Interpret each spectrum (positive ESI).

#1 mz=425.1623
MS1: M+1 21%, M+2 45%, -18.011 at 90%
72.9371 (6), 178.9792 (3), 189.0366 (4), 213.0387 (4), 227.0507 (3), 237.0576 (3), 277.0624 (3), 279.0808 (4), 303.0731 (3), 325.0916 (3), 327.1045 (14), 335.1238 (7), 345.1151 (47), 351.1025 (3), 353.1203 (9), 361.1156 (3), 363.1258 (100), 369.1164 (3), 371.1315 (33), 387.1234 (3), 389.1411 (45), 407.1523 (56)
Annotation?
Neutral losses: H2O to 407.1523, 2 H2O to 389.1411, 3 H2O to 371.1315. Formula candidates: C19H23F2N4O5+, score 0.08. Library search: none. RT = 541 s CE 32.

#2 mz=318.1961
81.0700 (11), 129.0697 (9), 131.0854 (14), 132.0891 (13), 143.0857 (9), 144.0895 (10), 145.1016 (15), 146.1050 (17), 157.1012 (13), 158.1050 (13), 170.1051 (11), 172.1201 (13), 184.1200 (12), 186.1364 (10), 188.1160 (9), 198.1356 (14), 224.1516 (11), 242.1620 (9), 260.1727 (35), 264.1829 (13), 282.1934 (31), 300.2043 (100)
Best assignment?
By mass alone: 157.1012 C12H13+, 145.1016 C11H13+, 143.0857 C11H11+, 131.0854 C10H11+, 129.0697 C10H9+, 81.0700 C6H9+. No confident formula. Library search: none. The spectrum may be mixed. RT = 540 s CE 32.

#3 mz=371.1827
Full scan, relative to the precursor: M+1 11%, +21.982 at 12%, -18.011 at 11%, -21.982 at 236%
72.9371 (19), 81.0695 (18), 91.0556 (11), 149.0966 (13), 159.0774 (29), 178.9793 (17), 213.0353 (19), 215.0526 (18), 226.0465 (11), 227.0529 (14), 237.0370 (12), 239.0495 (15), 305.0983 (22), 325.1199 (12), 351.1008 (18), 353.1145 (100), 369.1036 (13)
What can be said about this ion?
By mass alone: 149.0966 C10H13O+, 81.0695 C6H9+. No confident formula. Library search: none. RT = 542 s CE 32.

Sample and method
MS platform: Thermo Q Exactive HF-X Orbitrap
Study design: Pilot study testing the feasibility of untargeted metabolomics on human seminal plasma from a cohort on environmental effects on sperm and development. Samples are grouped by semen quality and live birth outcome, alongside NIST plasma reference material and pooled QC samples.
This injection: run type: pooled QC; chromatography: Reversed phase; Acquity UPLC HSS T3 C18 (100 x 2.1mm, 1.8um); material: Seminal plasma
Data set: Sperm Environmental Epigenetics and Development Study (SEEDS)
